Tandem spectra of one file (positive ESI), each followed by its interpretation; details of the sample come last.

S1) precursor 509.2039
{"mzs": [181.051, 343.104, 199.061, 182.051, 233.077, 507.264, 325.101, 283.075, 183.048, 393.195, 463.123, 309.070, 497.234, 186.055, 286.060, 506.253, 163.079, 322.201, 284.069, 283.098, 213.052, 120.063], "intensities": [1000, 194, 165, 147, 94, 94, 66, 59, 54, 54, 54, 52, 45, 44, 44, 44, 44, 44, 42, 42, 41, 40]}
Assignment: Best ion formula, uncertain: C25H33O11+. A better scan would help confirm this. Confidence 0.76. Retention time: 3.3 min.
Peak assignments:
  181.051 = C9H9O4+
  199.061 = C9H11O5+
  283.098 = C17H15O4+
  343.104 = C15H19O9+ (loss of C10H14O2)

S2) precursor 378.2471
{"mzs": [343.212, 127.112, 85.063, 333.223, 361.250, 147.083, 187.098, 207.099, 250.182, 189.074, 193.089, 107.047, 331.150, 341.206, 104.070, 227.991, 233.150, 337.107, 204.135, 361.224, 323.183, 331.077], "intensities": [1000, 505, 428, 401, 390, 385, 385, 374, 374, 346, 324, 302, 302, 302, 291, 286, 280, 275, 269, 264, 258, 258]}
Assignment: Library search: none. Candidate ion formulas, none certain: C18H36NO7+, score 0.55. Assuming C18H36NO7+: main product ions: 361.224 C18H33O7+, 343.212 C18H31O6+, 250.182 C15H24NO2+, 187.098 C9H15O4+, 127.112 C8H15O+, 85.063 C5H9O+. Precursor loses H2O + NH3 to 343.212. Retention time: 3.6 min.

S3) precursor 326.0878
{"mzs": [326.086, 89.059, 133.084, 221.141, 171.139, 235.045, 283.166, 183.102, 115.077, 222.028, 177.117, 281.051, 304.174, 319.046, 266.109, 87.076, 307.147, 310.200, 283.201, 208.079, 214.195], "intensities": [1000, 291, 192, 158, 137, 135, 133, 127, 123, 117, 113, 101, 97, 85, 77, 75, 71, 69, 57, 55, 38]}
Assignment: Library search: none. No formula scored well. Small ions: 115.077 C6H11O2+, 89.059 C4H9O2+. Commonly read as 89.059 (polyethylene glycol unit), though other structures fit. Retention time: 2.3 min.

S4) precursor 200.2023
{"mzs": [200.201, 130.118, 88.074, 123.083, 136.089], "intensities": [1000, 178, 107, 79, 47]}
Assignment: Composition C12H26NO+; not identified further. A better scan would help confirm this. Retention time: 8.9 min.

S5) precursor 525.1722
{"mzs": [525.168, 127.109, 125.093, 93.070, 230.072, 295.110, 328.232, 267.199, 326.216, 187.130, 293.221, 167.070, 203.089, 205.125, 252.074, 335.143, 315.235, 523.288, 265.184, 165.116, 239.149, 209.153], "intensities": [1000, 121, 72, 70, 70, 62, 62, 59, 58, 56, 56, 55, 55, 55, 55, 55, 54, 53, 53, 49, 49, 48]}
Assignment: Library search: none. No formula scored well. Small ions: 93.070 C7H9+. Retention time: 5.6 min.

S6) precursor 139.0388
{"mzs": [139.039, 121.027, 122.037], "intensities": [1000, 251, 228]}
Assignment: Best ion formula, uncertain: C7H7O3+. A better scan would help confirm this. Retention time: 1.7 min.

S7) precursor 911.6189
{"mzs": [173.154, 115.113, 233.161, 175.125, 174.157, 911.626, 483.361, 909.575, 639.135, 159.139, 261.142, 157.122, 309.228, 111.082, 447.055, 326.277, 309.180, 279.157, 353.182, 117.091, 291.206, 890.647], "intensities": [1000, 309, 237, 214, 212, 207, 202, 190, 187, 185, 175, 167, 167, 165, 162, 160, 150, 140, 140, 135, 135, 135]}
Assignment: [M+Na]+ of C45H92O16; best candidate, uncertain: CC(O)COC(C)COC(C)COC(C)COC(C)COC(C)COC(C)COC(C)COC(C)COC(C)COC(C)COC(C)COC(C)COC(C)COC(C)CO. Another ion of the same compound would help confirm this. Confidence 0.55. Retention time: 8.9 min.
Peak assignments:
  117.091 = C6H13O2+
  157.122 = C9H17O2+
  159.139 = C9H19O2+
  173.154 = C10H21O2+
  309.228 = C15H33O6+
  353.182 = C15H29O9+
  911.626 = C45H92NaO16+ (precursor)

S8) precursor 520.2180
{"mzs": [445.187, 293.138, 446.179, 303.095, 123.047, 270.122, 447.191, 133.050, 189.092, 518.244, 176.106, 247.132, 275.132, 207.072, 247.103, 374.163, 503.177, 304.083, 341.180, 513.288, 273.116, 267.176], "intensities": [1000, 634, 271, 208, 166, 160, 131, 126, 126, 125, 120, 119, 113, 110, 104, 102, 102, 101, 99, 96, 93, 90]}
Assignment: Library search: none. No formula scored well. Precursor loses C2H5NO2 to 445.187, C6H10O4 to 374.163. Retention time: 2.9 min.

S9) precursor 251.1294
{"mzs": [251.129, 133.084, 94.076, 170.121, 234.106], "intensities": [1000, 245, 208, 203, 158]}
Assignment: Best ion formula, uncertain: C14H19O4+. A better scan would help confirm this. Retention time: 1.8 min.

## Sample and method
Sample origin: Homo sapiens
Acquired on: maXis
Study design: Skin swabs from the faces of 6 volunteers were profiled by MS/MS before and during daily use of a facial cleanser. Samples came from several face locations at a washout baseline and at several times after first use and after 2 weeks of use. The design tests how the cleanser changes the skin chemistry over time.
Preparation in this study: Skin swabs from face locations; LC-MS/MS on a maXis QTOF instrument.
Sample: treatment: Colgate facial cleanser; time: day 14, 24 hours after use; material: facial skin swab
Data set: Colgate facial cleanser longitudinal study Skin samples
